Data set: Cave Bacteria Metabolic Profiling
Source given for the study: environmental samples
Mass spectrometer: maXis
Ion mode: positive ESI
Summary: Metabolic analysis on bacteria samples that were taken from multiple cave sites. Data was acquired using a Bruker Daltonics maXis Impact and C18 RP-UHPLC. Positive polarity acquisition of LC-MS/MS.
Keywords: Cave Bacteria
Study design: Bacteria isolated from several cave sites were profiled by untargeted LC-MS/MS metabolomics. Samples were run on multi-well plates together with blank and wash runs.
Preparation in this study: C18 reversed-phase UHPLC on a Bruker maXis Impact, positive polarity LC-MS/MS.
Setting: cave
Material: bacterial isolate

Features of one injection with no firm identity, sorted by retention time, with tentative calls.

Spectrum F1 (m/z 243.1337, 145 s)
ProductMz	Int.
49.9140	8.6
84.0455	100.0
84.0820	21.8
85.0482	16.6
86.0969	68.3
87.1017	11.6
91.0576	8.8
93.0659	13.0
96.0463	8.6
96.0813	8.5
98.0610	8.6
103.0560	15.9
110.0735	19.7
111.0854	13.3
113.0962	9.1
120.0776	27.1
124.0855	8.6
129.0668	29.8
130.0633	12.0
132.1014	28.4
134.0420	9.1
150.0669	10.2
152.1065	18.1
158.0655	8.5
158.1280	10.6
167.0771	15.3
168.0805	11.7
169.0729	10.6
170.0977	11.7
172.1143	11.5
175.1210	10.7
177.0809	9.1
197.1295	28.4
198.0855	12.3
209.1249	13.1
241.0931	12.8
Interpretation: Ion formula probably C11H19N2O4+.
Candidates for C11H18N2O4 [M+H]+, with the chance of each: 10% Pyroglutamylleucine, CC(C)CC(NC(=O)C1CCC(=O)N1)C(=O)O; 90% none of these
Peak assignments: 197.1295: C10H17N2O2+; 152.1065: C9H14NO+; 132.1014: C6H14NO2+; 129.0668: C5H9N2O2+; 113.0962: C7H13O+; 103.0560: C8H7+; 98.0610: C5H8NO+; 96.0813: C6H10N+; 96.0463: C5H6NO+; 93.0659: C2H9N2O2+; 86.0969: C5H12N+; 84.0820: C5H10N+; 84.0455: C4H6NO+

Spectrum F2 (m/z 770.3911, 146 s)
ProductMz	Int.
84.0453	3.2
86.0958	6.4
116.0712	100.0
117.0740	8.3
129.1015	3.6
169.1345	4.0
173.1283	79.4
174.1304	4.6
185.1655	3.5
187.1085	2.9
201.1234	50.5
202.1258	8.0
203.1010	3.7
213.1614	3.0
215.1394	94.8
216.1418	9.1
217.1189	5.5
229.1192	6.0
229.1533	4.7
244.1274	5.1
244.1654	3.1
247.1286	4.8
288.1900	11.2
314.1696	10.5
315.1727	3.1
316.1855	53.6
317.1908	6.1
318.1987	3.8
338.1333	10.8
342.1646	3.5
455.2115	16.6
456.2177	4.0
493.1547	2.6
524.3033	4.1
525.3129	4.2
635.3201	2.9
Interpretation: Fragments with one fitting formula: 116.0712 C5H10NO2+, 86.0958 C5H12N+.

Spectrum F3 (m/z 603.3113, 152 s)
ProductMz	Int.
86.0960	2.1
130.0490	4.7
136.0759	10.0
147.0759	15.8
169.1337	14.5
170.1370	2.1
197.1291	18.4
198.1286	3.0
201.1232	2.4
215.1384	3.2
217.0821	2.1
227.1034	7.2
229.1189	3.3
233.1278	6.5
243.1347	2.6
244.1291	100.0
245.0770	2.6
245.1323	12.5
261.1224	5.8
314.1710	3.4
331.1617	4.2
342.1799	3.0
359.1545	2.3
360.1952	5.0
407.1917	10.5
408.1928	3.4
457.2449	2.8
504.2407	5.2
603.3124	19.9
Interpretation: Ion formula probably C29H43N6O8+. This scan alone may not settle the call.
Candidates for C29H42N6O8 [M+H]+, with the chance of each: 24% CC(C)C(N)C(=O)N1CCCC1C(=O)NC(Cc1ccc(O)cc1)C(=O)N1CCCC1C(=O)NC(CCC(N)=O)C(=O)O; 3% CC(C)C(NC(=O)C1CCCN1)C(=O)NC(Cc1ccc(O)cc1)C(=O)NC(CCC(N)=O)C(=O)N1CCCC1C(=O)O (in silico); 73% none of these
Peak assignments: 603.3124: C29H43N6O8+ precursor; 504.2407: C24H34N5O7+; 244.1291: C10H18N3O4+; 233.1278: C13H17N2O2+; 197.1291: C10H17N2O2+; 169.1337: C9H17N2O+; 147.0759: C5H11N2O3+; 136.0759: C8H10NO+; 130.0490: C5H8NO3+

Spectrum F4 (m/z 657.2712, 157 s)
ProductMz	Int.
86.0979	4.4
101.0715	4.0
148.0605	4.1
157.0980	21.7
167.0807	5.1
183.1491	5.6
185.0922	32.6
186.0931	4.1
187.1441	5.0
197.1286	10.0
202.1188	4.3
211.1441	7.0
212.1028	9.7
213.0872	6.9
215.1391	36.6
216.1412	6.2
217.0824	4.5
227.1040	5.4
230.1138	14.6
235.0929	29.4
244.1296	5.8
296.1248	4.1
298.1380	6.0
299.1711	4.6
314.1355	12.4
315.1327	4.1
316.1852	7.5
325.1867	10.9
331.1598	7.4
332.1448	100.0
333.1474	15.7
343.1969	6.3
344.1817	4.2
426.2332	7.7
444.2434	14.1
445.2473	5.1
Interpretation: Ion C27H41N6O13+, likely [M+H]+ of C27H40N6O13; structure open.
Candidates for C27H40N6O13 [M+H]+, with the chance of each: 14% CC(C)C(NC(=O)C(CC(=O)O)NC(=O)C1CCC(=O)N1)C(=O)N1CCCC1C(=O)NC(CO)C(=O)NC(CCC(=O)O)C(=O)O (in silico); 86% none of these
Peak assignments: 296.1248: C13H18N3O5+; 244.1296: C10H18N3O4+; 230.1138: C9H16N3O4+; 215.1391: C10H19N2O3+; 212.1028: C9H14N3O3+; 211.1441: C11H19N2O2+; 202.1188: C8H16N3O3+; 197.1286: C10H17N2O2+; 187.1441: C9H19N2O2+; 185.0922: C8H13N2O3+; 183.1491: C10H19N2O+; 167.0807: C8H11N2O2+; 157.0980: C7H13N2O2+; 86.0979: C5H12N+

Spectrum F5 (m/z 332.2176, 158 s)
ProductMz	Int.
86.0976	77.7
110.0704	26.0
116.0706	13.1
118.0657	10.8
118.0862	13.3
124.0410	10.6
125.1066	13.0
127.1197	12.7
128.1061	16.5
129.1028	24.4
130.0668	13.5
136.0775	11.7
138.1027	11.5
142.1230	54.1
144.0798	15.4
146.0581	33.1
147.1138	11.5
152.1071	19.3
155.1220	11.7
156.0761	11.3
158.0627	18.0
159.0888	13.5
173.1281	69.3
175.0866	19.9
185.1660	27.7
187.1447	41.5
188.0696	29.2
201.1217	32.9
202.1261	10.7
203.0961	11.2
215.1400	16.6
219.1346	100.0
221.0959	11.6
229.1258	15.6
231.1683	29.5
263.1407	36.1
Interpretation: Ion C15H30N3O5+, likely [M+H]+ of C15H29N3O5; structure open. This scan alone may not settle the call.
Candidates for C15H29N3O5 [M+H]+, with the chance of each: 6% Leu-Thr-Val, CC(C)CC(N)C(=O)NC(C(=O)NC(C(=O)O)C(C)C)C(C)O; 4% Ile-Thr-Val, CCC(C)C(N)C(=O)NC(C(=O)NC(C(=O)O)C(C)C)C(C)O; 90% none of these
Peak assignments: 231.1683: C11H23N2O3+; 219.1346: C9H19N2O4+; 215.1400: C10H19N2O3+; 201.1217: C9H17N2O3+; 187.1447: C9H19N2O2+; 185.1660: C10H21N2O+; 175.0866: C10H11N2O+; 173.1281: C8H17N2O2+; 156.0761: C6H10N3O2+; 152.1071: C9H14NO+; 147.1138: C6H15N2O2+; 144.0798: C10H10N+; 142.1230: C8H16NO+; 138.1027: C7H12N3+; 136.0775: C8H10NO+; 130.0668: C9H8N+; 129.1028: C6H13N2O+; 128.1061: C7H14NO+; 125.1066: C7H13N2+; 124.0410: C6H6NO2+; 118.0862: C5H12NO2+; 118.0657: C8H8N+; 116.0706: C5H10NO2+; 110.0704: C5H8N3+; 86.0976: C5H12N+

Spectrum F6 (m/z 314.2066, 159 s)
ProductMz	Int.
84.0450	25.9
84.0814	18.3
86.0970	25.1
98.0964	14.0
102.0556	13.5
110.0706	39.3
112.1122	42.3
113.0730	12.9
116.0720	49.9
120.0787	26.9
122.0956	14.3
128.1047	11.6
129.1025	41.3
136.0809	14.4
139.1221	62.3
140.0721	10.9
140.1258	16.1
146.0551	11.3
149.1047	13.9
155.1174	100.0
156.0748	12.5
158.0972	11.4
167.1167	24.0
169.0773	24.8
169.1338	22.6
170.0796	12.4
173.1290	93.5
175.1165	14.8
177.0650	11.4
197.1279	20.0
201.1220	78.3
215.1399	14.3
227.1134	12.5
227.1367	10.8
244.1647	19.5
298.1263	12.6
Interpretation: Ion formula C15H28N3O4+; adduct and structure open. Class: Carboxylic acids and derivatives. This scan alone may not settle the call.
Peak assignments: 244.1647: C11H22N3O3+; 227.1367: C11H19N2O3+; 215.1399: C10H19N2O3+; 201.1220: C9H17N2O3+; 197.1279: C10H17N2O2+; 173.1290: C8H17N2O2+; 169.1338: C9H17N2O+; 169.0773: C11H9N2+; 167.1167: C9H15N2O+; 158.0972: C11H12N+; 155.1174: C8H15N2O+; 146.0551: C4H8N3O3+; 140.0721: C7H10NO2+; 139.1221: C8H15N2+; 129.1025: C6H13N2O+; 122.0956: C8H12N+; 116.0720: C5H10NO2+; 112.1122: C7H14N+; 110.0706: C5H8N3+; 102.0556: C4H8NO2+; 98.0964: C6H12N+; 86.0970: C5H12N+; 84.0814: C5H10N+; 84.0450: C4H6NO+

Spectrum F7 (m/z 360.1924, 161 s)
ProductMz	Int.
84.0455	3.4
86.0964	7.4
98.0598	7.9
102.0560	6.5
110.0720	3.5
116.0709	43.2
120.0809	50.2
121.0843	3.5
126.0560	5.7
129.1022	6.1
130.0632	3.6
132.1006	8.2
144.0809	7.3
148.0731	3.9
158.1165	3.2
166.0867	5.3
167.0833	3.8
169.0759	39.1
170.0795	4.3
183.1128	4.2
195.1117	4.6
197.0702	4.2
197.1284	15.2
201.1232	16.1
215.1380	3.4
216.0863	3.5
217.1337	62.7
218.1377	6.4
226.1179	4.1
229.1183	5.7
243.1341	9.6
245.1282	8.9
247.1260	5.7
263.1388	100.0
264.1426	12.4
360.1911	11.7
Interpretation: Tentatively Pro-Phe-Pro, O=C(NC(Cc1ccccc1)C(=O)N1CCCC1C(=O)O)C1CCCN1 or a related isomer (C19H25N3O4, [M+H]+).
Candidates for C19H25N3O4 [M+H]+, with the chance of each: 37% Pro-Phe-Pro, O=C(NC(Cc1ccccc1)C(=O)N1CCCC1C(=O)O)C1CCCN1; 7% Phe-Pro-Pro, NC(Cc1ccccc1)C(=O)N1CCCC1C(=O)N1CCCC1C(=O)O; 3% Pro-Pro-Phe, O=C(O)C(Cc1ccccc1)NC(=O)C1CCCN1C(=O)C1CCCN1; 53% none of these
Peak assignments: 360.1911: C19H26N3O4+ precursor; 263.1388: C14H19N2O3+; 247.1260: C17H15N2+; 245.1282: C14H17N2O2+; 243.1341: C11H19N2O4+; 229.1183: C10H17N2O4+; 226.1179: C10H16N3O3+; 217.1337: C13H17N2O+; 201.1232: C9H17N2O3+; 197.1284: C10H17N2O2+; 197.0702: C12H9N2O+; 195.1117: C10H15N2O2+; 183.1128: C9H15N2O2+; 169.0759: C11H9N2+; 166.0867: C9H12NO2+; 144.0809: C10H10N+; 132.1006: C6H14NO2+; 129.1022: C6H13N2O+; 126.0560: C6H8NO2+; 120.0809: C8H10N+; 116.0709: C5H10NO2+; 102.0560: C4H8NO2+; 98.0598: C5H8NO+; 86.0964: C5H12N+

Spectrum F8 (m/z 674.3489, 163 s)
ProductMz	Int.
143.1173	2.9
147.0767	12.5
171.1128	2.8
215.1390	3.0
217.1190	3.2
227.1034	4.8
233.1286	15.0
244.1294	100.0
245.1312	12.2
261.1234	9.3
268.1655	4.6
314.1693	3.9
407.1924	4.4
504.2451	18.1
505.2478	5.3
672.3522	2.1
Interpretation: Tentatively CC(N)C(=O)NC(C(=O)N1CCCC1C(=O)NC(Cc1ccc(O)cc1)C(=O)N1CCCC1C(=O)NC(CCC(N)=O)C(=O)O)C(C)C or a related isomer (C32H47N7O9, [M+H]+).
Candidates for C32H47N7O9 [M+H]+, with the chance of each: 50% CC(N)C(=O)NC(C(=O)N1CCCC1C(=O)NC(Cc1ccc(O)cc1)C(=O)N1CCCC1C(=O)NC(CCC(N)=O)C(=O)O)C(C)C; 50% none of these
Peak assignments: 268.1655: C13H22N3O3+; 261.1234: C14H17N2O3+; 233.1286: C13H17N2O2+; 147.0767: C5H11N2O3+

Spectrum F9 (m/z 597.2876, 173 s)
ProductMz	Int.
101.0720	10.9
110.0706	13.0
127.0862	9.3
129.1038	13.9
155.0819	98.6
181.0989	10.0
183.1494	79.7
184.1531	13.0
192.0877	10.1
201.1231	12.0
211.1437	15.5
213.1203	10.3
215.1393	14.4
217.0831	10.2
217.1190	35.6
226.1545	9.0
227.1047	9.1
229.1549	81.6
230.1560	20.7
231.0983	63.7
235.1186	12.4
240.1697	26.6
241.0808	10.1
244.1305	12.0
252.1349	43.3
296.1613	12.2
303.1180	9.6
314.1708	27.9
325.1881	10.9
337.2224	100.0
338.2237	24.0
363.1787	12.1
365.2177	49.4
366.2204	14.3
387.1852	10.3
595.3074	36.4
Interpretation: Ion C26H41N6O10+, likely [M+H]+ of C26H40N6O10; structure open.
Peak assignments: 252.1349: C12H18N3O3+; 240.1697: C12H22N3O2+; 229.1549: C11H21N2O3+; 226.1545: C11H20N3O2+; 215.1393: C10H19N2O3+; 213.1203: C5H17N4O5+; 211.1437: C11H19N2O2+; 201.1231: C9H17N2O3+; 183.1494: C10H19N2O+; 181.0989: C9H13N2O2+; 155.0819: C7H11N2O2+; 129.1038: C6H13N2O+; 127.0862: C6H11N2O+; 110.0706: C5H8N3+; 101.0720: C4H9N2O+

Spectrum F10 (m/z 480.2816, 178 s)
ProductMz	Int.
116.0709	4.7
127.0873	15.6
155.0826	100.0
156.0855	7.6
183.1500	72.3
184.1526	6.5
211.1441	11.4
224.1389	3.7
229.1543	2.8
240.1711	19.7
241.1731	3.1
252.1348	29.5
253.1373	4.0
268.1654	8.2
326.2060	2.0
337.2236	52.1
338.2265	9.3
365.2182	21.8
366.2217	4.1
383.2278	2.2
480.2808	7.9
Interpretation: Tentatively CCC(C)C(NC(=O)C1CCCN1C(=O)CNC(=O)C1CCCN1)C(=O)N1CCCC1C(=O)O or a related isomer (C23H37N5O6, [M+H]+). Class: Polypeptides.
Candidates for C23H37N5O6 [M+H]+, with the chance of each: 57% CCC(C)C(NC(=O)C1CCCN1C(=O)CNC(=O)C1CCCN1)C(=O)N1CCCC1C(=O)O; 3% CC(C)CC(NC(=O)C1CCCN1C(=O)CNC(=O)C1CCCN1)C(=O)N1CCCC1C(=O)O (in silico); 40% none of these
Peak assignments: 480.2808: C23H38N5O6+ precursor; 365.2182: C18H29N4O4+; 337.2236: C17H29N4O3+; 268.1654: C13H22N3O3+; 252.1348: C12H18N3O3+; 240.1711: C12H22N3O2+; 211.1441: C11H19N2O2+; 183.1500: C10H19N2O+; 155.0826: C7H11N2O2+; 127.0873: C6H11N2O+; 116.0709: C5H10NO2+

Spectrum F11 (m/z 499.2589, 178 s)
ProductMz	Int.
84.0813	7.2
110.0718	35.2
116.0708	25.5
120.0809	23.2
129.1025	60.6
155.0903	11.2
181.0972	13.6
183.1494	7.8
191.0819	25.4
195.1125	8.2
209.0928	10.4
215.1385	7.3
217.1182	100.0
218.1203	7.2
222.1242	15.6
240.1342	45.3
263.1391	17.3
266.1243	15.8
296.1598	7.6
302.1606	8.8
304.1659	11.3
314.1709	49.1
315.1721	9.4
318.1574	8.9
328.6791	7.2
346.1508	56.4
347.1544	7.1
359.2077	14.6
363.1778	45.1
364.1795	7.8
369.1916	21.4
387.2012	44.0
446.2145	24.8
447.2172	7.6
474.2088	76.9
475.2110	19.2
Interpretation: Ion formula probably C20H35N8O7+. The call may need more than this one scan.
Peak assignments: 446.2145: C20H28N7O5+; 387.2012: C15H27N6O6+; 346.1508: C11H20N7O6+; 304.1659: C16H22N3O3+; 240.1342: C11H18N3O3+; 222.1242: C11H16N3O2+; 209.0928: C10H13N2O3+; 191.0819: C10H11N2O2+; 183.1494: C10H19N2O+; 181.0972: C9H13N2O2+; 129.1025: C6H13N2O+; 120.0809: C8H10N+; 116.0708: C5H10NO2+; 110.0718: C5H8N3+; 84.0813: C5H10N+

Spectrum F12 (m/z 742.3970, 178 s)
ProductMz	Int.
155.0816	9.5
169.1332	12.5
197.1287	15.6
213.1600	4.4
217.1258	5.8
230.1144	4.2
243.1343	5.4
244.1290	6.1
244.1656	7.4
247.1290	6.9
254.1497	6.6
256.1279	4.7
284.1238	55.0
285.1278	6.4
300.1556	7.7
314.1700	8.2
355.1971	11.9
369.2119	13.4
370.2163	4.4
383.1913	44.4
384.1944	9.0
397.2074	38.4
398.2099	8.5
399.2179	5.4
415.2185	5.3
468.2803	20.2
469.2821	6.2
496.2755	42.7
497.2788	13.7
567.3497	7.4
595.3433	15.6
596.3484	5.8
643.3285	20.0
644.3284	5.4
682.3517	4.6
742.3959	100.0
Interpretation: Tentatively CCC(C)C(NC(=O)C(CCC(=O)O)NC(=O)CNC(=O)C1CCCN1C(=O)C(N)C(C)C)C(=O)NC(C(=O)NC(CCC(=O)O)C(=O)O)C(C)C or a related isomer (C33H55N7O12, [M+H]+).
Candidates for C33H55N7O12 [M+H]+, with the chance of each: 62% CCC(C)C(NC(=O)C(CCC(=O)O)NC(=O)CNC(=O)C1CCCN1C(=O)C(N)C(C)C)C(=O)NC(C(=O)NC(CCC(=O)O)C(=O)O)C(C)C; 3% CC(C)CC(NC(=O)C(CCC(=O)O)NC(=O)CNC(=O)C1CCCN1C(=O)C(N)C(C)C)C(=O)NC(C(=O)NC(CCC(=O)O)C(=O)O)C(C)C (in silico); 35% none of these
Peak assignments: 742.3959: C33H56N7O12+ precursor; 643.3285: C28H47N6O11+; 254.1497: C12H20N3O3+; 244.1656: C11H22N3O3+; 213.1600: C11H21N2O2+; 197.1287: C10H17N2O2+; 169.1332: C9H17N2O+; 155.0816: C7H11N2O2+

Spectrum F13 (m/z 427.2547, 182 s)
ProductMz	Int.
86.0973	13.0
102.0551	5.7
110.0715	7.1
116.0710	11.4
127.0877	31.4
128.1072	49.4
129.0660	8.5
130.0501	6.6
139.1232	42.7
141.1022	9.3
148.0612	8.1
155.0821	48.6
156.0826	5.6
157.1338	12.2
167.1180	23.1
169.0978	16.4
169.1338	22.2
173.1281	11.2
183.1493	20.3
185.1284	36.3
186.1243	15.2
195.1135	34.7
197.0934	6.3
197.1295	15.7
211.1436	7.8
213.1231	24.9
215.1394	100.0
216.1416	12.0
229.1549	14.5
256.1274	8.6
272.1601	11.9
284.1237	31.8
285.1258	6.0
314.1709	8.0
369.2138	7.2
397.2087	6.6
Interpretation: Fragments with one fitting formula: 116.0710 C5H10NO2+, 102.0551 C4H8NO2+, 86.0973 C5H12N+.

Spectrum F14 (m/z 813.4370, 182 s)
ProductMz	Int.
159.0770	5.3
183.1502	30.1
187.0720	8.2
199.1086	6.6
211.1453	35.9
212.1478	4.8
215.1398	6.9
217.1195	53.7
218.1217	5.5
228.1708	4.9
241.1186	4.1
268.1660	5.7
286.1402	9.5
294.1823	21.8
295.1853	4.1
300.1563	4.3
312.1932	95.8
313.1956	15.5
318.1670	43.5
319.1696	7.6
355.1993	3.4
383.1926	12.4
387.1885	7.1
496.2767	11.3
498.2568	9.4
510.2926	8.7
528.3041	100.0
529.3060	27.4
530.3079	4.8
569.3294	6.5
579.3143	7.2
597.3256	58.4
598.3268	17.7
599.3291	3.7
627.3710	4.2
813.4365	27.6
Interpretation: Ion C36H61N8O13+, likely [M+H]+ of C36H60N8O13; structure open.
Peak assignments: 813.4365: C36H61N8O13+ precursor; 268.1660: C13H22N3O3+; 228.1708: C11H22N3O2+; 215.1398: C10H19N2O3+; 211.1453: C11H19N2O2+; 199.1086: C9H15N2O3+; 183.1502: C10H19N2O+; 159.0770: C6H11N2O3+

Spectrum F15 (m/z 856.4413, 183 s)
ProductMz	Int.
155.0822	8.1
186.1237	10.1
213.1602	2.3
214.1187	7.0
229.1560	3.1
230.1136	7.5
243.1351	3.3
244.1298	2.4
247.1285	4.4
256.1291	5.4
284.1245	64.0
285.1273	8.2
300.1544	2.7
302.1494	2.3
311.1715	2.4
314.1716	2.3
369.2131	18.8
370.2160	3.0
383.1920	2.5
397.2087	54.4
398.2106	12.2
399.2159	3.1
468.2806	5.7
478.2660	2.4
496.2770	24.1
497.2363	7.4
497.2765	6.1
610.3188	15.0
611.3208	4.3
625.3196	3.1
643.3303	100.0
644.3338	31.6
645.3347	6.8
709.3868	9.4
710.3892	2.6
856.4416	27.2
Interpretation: Ion C37H62N9O14+, likely [M+H]+ of C37H61N9O14; structure open.
Candidates for C37H61N9O14 [M+H]+, with the chance of each: 7% CCC(C)C(NC(=O)C(CCC(=O)O)NC(=O)CNC(=O)C1CCCN1C(=O)C(NC(=O)C(N)CC(N)=O)C(C)C)C(=O)NC(C(=O)NC(CCC(=O)O)C(=O)O)C(C)C (in silico); 4% CC(C)CC(NC(=O)C(CCC(=O)O)NC(=O)CNC(=O)C1CCCN1C(=O)C(NC(=O)C(N)CC(N)=O)C(C)C)C(=O)NC(C(=O)NC(CCC(=O)O)C(=O)O)C(C)C (in silico); 89% none of these
Peak assignments: 856.4416: C37H62N9O14+ precursor; 214.1187: C9H16N3O3+; 186.1237: C8H16N3O2+; 155.0822: C7H11N2O2+

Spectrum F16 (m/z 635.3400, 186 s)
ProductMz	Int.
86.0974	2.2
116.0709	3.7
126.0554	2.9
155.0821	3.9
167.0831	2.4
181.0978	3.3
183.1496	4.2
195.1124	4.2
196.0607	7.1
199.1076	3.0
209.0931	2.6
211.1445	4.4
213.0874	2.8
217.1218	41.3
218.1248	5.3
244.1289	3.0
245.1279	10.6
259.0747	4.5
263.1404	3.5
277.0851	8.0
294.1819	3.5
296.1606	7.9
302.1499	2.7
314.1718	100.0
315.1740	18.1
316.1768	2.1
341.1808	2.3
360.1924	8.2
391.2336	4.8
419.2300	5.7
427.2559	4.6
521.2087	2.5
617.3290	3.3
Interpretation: Ion C28H48N6NaO9+, likely [M+Na]+ of C28H48N6O9; structure open. Another ion of the same compound would help confirm this.
Peak assignments: 183.1496: C10H19N2O+
